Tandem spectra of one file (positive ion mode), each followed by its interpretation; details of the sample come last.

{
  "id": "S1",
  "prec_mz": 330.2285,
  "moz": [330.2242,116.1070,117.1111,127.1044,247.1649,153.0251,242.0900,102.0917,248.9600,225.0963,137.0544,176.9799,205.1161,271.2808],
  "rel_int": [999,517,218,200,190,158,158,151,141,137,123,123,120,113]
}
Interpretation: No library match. Formula: undetermined. Small ions: 116.1070 C6H14NO+, 102.0917 C5H12NO+. Observed at 2.9 min.

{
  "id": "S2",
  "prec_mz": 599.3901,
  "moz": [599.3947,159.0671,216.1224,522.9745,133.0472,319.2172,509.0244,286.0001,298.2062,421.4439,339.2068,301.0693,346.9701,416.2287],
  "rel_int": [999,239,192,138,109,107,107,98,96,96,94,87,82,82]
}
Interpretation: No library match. Formula: undetermined. Observed at 2.9 min.

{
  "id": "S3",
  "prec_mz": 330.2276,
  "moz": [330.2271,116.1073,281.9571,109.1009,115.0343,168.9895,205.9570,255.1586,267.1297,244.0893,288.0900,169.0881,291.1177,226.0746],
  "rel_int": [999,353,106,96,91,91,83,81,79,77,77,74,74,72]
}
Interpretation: Best ion formula, uncertain: C17H32NO5+. Observed at 2.9 min.

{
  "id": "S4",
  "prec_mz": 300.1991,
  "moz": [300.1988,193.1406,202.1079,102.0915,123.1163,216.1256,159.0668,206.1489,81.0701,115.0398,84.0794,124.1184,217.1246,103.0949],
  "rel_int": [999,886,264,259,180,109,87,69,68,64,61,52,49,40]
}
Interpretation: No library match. Formula: undetermined. Small ions: 123.1163 C9H15+, 102.0915 C5H12NO+, 81.0701 C6H9+. Observed at 2.9 min.

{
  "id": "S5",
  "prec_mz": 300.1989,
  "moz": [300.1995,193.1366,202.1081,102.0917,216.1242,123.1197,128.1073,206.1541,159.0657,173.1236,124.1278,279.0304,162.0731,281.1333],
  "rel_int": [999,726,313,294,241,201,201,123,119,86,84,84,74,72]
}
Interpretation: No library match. Formula: undetermined. Small ions: 128.1073 C7H14NO+, 102.0917 C5H12NO+. Observed at 2.9 min.

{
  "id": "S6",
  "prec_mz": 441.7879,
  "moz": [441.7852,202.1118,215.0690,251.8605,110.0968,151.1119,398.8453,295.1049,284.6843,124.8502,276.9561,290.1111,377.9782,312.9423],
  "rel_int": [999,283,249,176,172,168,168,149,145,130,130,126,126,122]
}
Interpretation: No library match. Formula: undetermined. Small ions: 151.1119 C10H15O+, 110.0968 C7H12N+. Observed at 3.0 min.

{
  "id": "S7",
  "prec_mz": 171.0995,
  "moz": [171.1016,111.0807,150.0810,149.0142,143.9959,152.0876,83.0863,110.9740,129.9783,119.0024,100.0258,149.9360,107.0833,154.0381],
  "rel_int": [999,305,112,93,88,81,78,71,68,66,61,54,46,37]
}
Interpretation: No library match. Formula: undetermined. Precursor loses CH2O2 + H2O to 107.0833. Observed at 3.0 min.

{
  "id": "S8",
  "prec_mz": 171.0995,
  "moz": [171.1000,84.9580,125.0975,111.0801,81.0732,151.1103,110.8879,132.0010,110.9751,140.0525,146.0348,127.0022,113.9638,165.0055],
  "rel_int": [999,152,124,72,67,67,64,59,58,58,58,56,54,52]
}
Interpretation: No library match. Formula: undetermined. Observed at 3.1 min.

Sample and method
MS platform: maXis 4G
This injection: run type: blank
Title: Nobel twin study blood plasma
